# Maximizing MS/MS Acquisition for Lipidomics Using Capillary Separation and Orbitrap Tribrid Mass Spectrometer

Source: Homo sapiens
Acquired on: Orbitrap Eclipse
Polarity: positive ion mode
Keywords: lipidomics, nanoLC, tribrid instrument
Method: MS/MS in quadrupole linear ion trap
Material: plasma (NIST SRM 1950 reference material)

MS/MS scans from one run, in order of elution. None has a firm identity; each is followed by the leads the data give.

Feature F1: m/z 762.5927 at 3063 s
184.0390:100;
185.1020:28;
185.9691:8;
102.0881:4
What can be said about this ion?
Tentatively the lipid PC 34:1 (C42H82NO8P, [M+H]+). What was isolated is the M+2 isotope of that ion.

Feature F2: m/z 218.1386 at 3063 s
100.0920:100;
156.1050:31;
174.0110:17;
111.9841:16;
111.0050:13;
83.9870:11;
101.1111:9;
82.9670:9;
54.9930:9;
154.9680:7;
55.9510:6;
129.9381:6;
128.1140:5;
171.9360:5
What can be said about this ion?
Tentative composition C10H20NO4+. Much of the strong signal is not assigned to this ion.

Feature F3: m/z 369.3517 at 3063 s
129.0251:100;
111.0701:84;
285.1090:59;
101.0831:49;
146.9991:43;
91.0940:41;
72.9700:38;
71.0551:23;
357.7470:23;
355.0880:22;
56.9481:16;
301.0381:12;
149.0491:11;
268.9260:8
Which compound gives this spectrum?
Tentative composition C27H45+. May be an in-source fragment. Much of the strong signal is not assigned to this ion.

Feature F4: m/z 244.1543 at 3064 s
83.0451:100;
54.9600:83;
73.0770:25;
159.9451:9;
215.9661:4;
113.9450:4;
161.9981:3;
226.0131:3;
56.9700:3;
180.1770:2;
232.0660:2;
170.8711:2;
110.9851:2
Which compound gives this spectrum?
Tentative composition C12H22NO4+. Much of the strong signal is not assigned to this ion.

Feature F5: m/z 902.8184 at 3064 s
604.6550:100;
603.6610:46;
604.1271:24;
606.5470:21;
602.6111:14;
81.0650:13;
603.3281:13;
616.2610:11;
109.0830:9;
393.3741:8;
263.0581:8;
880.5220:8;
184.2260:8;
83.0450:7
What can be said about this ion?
Tentative composition C57H108NO6+.

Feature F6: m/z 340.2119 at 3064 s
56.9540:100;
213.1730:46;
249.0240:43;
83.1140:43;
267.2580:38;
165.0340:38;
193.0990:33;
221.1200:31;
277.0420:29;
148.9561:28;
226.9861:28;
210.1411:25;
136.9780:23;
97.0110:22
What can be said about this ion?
Tentative composition C18H30NO5+.

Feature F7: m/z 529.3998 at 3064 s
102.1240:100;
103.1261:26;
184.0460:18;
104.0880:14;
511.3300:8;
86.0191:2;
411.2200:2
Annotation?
Tentative composition C32H53N2O4+. Much of the strong signal is not assigned to this ion.

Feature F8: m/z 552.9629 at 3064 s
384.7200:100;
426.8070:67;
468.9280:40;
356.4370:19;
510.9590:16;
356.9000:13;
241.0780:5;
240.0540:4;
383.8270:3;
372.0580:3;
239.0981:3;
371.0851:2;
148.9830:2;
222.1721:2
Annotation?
Likely inorganic or metal-containing ion. This scan alone may not settle the call.

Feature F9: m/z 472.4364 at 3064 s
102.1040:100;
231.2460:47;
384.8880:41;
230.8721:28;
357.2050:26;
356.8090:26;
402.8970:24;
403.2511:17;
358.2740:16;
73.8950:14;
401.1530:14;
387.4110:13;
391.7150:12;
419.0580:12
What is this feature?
Tentative composition C28H58NO4+. Much of the strong signal is not assigned to this ion.

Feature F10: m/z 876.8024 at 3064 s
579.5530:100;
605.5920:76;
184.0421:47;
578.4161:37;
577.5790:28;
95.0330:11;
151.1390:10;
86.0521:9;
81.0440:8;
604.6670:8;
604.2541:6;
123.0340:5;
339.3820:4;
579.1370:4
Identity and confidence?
Tentative composition C55H106NO6+.

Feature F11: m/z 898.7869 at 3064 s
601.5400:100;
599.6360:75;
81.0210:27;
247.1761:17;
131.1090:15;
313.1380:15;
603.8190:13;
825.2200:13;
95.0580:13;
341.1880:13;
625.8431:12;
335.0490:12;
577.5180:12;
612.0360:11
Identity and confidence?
Tentative composition C57H104NO6+. Likely class: Glycerolipids.
Peaks:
  601.5400 C36H73O6+
  577.5180 C37H69O4+
  341.1880 C25H25O+

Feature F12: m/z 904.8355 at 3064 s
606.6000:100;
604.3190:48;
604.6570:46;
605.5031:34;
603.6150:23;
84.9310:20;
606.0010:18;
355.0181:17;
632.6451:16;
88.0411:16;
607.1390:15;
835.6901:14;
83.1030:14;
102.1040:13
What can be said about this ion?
Tentative composition C57H110NO6+. This scan alone may not settle the call.

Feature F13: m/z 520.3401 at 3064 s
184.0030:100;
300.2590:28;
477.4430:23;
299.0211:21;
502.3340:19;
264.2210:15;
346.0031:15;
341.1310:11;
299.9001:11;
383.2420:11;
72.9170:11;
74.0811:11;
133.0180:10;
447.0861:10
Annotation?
Tentative composition C26H51NO7P+.

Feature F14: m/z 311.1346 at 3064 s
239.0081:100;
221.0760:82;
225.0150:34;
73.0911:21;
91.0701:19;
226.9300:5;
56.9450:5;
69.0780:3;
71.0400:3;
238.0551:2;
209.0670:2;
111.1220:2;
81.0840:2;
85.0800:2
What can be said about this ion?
Likely siloxane background ion. This scan alone may not settle the call.

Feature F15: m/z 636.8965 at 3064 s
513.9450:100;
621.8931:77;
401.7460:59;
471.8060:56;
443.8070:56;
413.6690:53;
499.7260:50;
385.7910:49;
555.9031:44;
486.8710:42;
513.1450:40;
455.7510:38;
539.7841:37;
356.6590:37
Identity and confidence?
Likely inorganic or metal-containing ion.

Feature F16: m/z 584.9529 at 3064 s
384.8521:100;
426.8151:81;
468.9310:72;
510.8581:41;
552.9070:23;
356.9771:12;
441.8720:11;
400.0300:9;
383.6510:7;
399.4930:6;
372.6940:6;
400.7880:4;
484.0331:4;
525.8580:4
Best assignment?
Likely inorganic or metal-containing ion.

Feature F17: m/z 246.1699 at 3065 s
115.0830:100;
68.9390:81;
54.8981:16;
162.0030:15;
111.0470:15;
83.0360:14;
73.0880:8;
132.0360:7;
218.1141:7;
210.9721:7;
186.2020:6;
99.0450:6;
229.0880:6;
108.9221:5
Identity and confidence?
Tentative composition C12H24NO4+.

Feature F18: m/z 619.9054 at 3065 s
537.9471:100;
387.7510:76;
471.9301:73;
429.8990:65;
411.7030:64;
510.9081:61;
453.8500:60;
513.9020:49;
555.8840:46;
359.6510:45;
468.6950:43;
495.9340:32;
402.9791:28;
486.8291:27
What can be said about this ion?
Likely inorganic or metal-containing ion.

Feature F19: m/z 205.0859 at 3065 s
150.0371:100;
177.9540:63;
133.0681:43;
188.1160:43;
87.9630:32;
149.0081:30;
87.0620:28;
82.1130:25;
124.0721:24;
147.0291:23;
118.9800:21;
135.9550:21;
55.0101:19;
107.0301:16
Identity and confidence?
Tentative composition C12H13O3+. Much of the strong signal is not assigned to this ion.

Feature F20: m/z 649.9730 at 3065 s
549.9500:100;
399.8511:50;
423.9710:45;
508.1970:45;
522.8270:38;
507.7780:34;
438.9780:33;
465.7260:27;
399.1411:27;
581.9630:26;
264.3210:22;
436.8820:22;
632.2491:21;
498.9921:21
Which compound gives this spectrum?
Likely inorganic or metal-containing ion.

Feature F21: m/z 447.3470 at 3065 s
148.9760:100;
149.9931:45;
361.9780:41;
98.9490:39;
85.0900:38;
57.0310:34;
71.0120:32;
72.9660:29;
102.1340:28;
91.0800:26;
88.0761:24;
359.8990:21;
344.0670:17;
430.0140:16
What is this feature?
Tentative composition C28H47O4+. Much of the strong signal is not assigned to this ion.

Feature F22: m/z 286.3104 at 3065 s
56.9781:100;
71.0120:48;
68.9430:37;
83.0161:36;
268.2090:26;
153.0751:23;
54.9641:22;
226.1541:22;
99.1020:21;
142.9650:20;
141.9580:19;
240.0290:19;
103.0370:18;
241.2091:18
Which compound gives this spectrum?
Tentative composition C18H40NO+. Much of the strong signal is not assigned to this ion.

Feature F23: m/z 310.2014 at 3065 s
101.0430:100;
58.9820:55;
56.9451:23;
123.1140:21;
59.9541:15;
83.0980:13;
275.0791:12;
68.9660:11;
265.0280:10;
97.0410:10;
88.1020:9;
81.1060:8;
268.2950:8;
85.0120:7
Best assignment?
Composition C17H28NO4+; not identified further. This scan alone may not settle the call. Much of the strong signal is not assigned to this ion.

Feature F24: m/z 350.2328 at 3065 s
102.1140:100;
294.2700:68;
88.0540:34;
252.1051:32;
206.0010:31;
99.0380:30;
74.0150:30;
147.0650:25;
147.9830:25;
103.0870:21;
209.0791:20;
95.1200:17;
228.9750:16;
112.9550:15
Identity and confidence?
Tentative composition C20H32NO4+. Much of the strong signal is not assigned to this ion.

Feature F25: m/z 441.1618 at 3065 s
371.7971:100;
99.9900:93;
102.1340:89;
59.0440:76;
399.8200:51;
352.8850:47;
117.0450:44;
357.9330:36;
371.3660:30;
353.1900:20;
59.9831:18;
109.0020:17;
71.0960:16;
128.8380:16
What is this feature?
Formula: undetermined. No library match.

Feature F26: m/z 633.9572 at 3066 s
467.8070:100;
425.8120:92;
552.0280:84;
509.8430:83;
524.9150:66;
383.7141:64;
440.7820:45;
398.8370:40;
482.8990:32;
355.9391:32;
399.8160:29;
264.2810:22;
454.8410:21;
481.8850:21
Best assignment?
Likely inorganic or metal-containing ion.

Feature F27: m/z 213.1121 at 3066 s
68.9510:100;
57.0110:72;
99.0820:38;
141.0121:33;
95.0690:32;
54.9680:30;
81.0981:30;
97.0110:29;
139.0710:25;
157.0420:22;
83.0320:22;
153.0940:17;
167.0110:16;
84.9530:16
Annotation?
Tentative composition C11H17O4+. Much of the strong signal is not assigned to this ion.

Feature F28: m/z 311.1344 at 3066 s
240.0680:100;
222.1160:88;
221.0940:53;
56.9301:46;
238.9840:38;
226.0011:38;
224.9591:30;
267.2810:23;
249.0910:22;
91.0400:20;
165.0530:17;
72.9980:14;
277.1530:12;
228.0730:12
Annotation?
Likely siloxane background ion. This scan alone may not settle the call.

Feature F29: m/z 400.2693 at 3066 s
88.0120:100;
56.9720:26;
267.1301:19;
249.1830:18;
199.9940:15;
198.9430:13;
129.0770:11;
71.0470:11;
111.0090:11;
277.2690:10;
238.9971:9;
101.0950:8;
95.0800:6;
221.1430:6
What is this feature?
Tentative composition C21H38NO6+. Much of the strong signal is not assigned to this ion.
